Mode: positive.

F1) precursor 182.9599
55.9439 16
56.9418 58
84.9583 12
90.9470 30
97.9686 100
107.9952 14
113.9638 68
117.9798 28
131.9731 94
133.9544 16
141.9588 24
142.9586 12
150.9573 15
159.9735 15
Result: Likely inorganic or metal-containing ion. tR 28.0 min.

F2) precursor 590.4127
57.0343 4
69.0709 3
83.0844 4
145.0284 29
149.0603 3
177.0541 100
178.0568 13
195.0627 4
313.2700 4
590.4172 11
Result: Best ion formula, uncertain: C35H57O7+. The selected precursor is its M+1 isotope peak. tR 27.0 min.

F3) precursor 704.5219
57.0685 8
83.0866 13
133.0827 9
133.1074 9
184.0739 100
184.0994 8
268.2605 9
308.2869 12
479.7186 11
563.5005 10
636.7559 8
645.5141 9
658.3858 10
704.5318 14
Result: Composition C38H75NO8P+; not identified further. tR 21.7 min.

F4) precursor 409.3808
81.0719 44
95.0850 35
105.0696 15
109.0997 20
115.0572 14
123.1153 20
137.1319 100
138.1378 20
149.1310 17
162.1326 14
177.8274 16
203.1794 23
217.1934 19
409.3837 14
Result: Best ion formula, uncertain: C30H49+. tR 20.8 min.

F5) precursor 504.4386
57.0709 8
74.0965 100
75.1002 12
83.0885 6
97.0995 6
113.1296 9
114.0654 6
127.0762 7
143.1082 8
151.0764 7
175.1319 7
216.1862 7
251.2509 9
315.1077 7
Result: Small ions: 114.0654 C4H8N3O+, 74.0965 C4H12N+. Formula candidates: C32H58NO3+ 0.14. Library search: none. tR 27.1 min.

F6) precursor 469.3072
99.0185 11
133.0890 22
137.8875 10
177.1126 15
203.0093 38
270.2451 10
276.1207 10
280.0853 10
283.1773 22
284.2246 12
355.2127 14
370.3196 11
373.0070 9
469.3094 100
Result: Best ion formula, uncertain: C28H46KO3+. Another ion of the same compound would help confirm this. tR 27.2 min.

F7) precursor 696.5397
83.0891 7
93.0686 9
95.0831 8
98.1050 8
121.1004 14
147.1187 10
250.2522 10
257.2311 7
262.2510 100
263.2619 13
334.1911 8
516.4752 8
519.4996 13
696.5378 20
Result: Ion C40H74NO8+, likely [M+H]+ of C40H73NO8; structure open. Likely class: Sphingolipids. tR 26.4 min.
Peak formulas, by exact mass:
  m/z 121.1004 C9H13+
  m/z 250.2522 C17H32N+
  m/z 262.2510 C18H32N+
  m/z 516.4752 C34H62NO2+
  m/z 696.5378 C40H74NO8+ (precursor)

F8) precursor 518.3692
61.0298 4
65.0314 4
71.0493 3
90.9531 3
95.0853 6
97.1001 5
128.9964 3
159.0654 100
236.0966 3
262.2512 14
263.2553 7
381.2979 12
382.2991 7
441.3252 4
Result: Ion C27H52NO8+, likely [M+NH4]+ of C27H48O8; structure open. This scan alone may not settle the call. tR 26.2 min.
Peak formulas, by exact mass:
  m/z 95.0853 C7H11+
  m/z 97.1001 C7H13+
  m/z 159.0654 C7H11O4+
  m/z 262.2512 C18H32N+
  m/z 381.2979 C23H41O4+
Candidates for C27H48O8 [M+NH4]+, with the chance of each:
  2,3-diacetyloxypropyl 12-acetyloxyoctadecanoate, CCCCCCC(CCCCCCCCCCC(=O)OCC(COC(C)=O)OC(C)=O)OC(C)=O 0.15
  2,3-diacetyloxypropyl 9-acetyloxyoctadecanoate, CCCCCCCCCC(CCCCCCCC(=O)OCC(COC(C)=O)OC(C)=O)OC(C)=O 0.06
  1,3-diacetyloxypropan-2-yl 9-acetyloxyoctadecanoate, CCCCCCCCCC(CCCCCCCC(=O)OC(COC(C)=O)COC(C)=O)OC(C)=O 0.05
  1,3-diacetyloxypropan-2-yl 10-acetyloxyoctadecanoate, CCCCCCCCC(CCCCCCCCC(=O)OC(COC(C)=O)COC(C)=O)OC(C)=O 0.05
  2,3-diacetyloxypropyl 10-acetyloxyoctadecanoate, CCCCCCCCC(CCCCCCCCC(=O)OCC(COC(C)=O)OC(C)=O)OC(C)=O 0.04
  something else 0.65

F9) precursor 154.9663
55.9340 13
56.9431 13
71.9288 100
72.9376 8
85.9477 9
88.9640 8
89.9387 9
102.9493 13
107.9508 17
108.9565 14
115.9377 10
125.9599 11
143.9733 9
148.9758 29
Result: Likely inorganic or metal-containing ion. tR 27.5 min.

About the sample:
Source: Nepenthes x ventrata
MS platform: Bruker Daltonics maXis series
Preparation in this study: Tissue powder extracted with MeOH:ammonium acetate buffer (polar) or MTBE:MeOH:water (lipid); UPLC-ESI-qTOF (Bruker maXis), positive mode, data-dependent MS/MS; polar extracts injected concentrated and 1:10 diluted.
Sample: treatment: fed Drosophila melanogaster; material: pitcher tissue; extract: polar (methanol buffer); time: 72 h; method: concentrated injection, positive mode
Study: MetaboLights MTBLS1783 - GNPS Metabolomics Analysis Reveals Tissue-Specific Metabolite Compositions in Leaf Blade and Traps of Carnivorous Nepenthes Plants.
Keywords: GNPS Metabolomics MetaboLights
